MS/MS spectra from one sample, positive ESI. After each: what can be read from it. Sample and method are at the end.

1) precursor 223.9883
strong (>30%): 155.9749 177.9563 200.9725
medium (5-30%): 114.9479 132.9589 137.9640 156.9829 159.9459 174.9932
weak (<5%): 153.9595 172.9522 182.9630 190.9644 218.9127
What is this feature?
Likely inorganic or metal-containing ion. RT 3.8 min.

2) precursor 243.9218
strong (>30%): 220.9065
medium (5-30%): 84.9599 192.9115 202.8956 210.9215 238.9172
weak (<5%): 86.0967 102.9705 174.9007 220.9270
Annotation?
Likely inorganic or metal-containing ion. RT 3.9 min.

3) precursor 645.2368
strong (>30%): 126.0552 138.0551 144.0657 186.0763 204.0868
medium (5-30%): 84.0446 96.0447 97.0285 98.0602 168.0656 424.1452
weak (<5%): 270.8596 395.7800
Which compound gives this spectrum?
Best ion formula, uncertain: C24H41N2O18+. Class: Organooxygen compounds. RT 3.9 min.
Structure candidates for C24H40N2O18 [M+H]+, most likely first: CC(=O)NC1C(OC2C(CO)OC(OC3CC(O)(C(=O)O)OC(C(O)CO)C3O)C(NC(C)=O)C2O)OC(CO)C(O)C1O, p=0.13; CC(=O)NC1C(O)OC(COC2OC(COC3(C(=O)O)CC(O)C(O)C(C(O)CO)O3)C(O)C(O)C2NC(C)=O)C(O)C1O, p=0.06; other, p=0.81
Peak assignments: m/z 424.1452 C16H26NO12+; m/z 204.0868 C8H14NO5+; m/z 186.0763 C8H12NO4+; m/z 168.0656 C8H10NO3+; m/z 144.0657 C6H10NO3+; m/z 138.0551 C7H8NO2+; m/z 126.0552 C6H8NO2+; m/z 98.0602 C5H8NO+; m/z 97.0285 C5H5O2+; m/z 96.0447 C5H6NO+; m/z 84.0446 C4H6NO+
